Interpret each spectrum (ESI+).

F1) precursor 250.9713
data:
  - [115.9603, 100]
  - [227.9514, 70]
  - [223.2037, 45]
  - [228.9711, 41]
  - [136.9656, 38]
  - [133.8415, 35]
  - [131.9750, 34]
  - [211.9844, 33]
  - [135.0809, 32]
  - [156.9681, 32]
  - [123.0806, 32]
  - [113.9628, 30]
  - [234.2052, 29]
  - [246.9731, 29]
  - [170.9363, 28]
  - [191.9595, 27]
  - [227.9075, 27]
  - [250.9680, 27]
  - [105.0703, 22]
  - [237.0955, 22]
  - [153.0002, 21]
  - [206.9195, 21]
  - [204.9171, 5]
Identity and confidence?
No confident formula. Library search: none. Retention 4.4 min.

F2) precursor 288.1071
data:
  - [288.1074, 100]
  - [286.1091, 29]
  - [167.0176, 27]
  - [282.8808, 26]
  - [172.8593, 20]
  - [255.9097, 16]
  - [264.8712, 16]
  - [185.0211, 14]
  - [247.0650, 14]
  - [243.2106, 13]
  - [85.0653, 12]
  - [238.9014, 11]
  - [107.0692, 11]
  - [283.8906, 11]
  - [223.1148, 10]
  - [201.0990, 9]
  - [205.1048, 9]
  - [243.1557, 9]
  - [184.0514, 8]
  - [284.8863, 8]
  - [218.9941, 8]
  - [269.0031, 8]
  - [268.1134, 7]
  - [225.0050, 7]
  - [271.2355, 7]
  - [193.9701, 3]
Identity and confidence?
No confident formula. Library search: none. Retention 4.5 min.

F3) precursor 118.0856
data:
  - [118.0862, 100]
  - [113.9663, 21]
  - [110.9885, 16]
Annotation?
Ion formula probably C5H12NO2+. A better scan would help confirm this. Retention 4.0 min.

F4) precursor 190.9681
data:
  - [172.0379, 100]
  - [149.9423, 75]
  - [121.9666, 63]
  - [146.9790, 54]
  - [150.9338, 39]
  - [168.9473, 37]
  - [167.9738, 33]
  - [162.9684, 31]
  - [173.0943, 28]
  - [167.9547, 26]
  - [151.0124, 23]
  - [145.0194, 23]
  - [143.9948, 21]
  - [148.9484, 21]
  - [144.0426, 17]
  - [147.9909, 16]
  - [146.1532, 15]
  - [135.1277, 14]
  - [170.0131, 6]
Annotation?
Mass differences fit CO2 to 146.9790. No confident formula. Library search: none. Retention 2.8 min.

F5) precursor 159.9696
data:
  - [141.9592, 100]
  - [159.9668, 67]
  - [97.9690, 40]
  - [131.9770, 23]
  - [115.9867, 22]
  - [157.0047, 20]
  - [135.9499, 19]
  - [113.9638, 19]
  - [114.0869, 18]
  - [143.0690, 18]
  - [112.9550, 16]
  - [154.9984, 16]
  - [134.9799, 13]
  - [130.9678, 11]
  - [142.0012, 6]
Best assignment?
Likely inorganic or metal-containing ion. A better scan would help confirm this. Estimated probability 0.76. Retention 4.4 min.

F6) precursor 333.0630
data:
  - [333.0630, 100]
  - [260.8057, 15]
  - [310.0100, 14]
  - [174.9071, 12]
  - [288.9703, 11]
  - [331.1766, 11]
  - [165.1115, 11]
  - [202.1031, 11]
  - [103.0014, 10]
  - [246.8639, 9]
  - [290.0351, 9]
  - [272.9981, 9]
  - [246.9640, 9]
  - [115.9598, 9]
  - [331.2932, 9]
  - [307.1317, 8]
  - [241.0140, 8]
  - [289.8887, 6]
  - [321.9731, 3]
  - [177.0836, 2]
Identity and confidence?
The ion is C12H14N4NaO4S+. This ion alone may not settle the call. Retention 3.4 min.

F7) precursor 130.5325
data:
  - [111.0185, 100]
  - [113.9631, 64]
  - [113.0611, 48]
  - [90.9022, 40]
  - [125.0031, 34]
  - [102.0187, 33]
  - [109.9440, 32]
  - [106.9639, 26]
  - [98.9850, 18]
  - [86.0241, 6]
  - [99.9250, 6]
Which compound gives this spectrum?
No confident formula. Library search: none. Retention 4.5 min.

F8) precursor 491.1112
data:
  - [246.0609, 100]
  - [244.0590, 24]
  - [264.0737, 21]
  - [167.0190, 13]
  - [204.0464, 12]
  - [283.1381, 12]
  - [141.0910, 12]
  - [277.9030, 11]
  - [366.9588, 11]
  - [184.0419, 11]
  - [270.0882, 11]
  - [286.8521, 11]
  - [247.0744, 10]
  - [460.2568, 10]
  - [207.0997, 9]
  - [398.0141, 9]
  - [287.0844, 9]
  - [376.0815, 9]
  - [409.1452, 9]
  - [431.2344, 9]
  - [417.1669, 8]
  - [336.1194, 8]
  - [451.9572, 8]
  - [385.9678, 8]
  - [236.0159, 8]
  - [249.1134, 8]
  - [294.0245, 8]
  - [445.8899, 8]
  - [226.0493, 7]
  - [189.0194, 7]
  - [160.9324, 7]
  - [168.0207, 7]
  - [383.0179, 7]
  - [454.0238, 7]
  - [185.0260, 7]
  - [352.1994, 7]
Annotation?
The ion is C20H25F2N2O6S2+. A better scan would help confirm this. Estimated probability 0.93. Retention 3.6 min.
Peaks:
- 409.1452 = C19H25N2O6S+ (CF2S lost)
- 383.0179 = C12H13F2N2O6S2+
- 167.0190 = C5H11O2S2+
- 141.0910 = C8H13O2+

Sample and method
Source: Homo sapiens
MS platform: maXis
Run details: method: C18 reverse phase, ESI positive, maXis; dentition stage: Primary; clinical group: severe dental caries; material: saliva; extract: methanol-water (4:1)
Project: Children Saliva
Keywords: Saliva Childhood Caries Health
MassIVE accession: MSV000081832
